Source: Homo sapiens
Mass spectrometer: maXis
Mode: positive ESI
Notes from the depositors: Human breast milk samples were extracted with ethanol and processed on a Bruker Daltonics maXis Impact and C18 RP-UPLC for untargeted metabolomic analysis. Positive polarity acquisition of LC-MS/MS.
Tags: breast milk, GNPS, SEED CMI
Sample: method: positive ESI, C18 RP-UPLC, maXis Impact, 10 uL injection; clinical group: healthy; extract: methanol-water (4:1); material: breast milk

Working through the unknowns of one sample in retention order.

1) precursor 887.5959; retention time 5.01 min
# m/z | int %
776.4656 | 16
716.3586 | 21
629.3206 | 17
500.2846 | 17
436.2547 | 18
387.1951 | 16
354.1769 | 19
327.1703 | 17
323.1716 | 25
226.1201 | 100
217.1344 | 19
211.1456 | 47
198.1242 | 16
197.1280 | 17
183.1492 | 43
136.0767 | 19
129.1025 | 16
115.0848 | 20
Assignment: By mass alone: 129.1025 C6H13N2O+.

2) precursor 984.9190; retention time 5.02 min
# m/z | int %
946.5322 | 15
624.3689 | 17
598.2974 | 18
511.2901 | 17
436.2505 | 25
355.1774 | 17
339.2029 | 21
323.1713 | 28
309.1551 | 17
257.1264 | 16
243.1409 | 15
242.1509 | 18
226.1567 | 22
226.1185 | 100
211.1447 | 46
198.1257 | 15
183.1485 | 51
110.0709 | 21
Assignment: By mass alone: 110.0709 C5H8N3+. Often a marker: 110.0709 (histidine immonium); isomers are possible.

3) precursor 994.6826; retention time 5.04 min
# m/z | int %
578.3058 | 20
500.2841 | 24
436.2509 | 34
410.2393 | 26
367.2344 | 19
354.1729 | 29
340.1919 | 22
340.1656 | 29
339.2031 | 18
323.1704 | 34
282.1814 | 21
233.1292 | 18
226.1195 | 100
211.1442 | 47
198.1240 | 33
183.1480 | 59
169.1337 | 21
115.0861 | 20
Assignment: By mass alone: 169.1337 C9H17N2O+, 115.0861 C5H11N2O+.

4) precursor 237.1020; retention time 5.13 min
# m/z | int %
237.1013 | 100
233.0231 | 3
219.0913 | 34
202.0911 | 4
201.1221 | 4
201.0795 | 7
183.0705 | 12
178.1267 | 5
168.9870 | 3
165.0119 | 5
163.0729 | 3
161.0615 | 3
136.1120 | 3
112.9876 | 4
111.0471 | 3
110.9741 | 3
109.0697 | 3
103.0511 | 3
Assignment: Best ion formula, uncertain: C15H13N2O+.
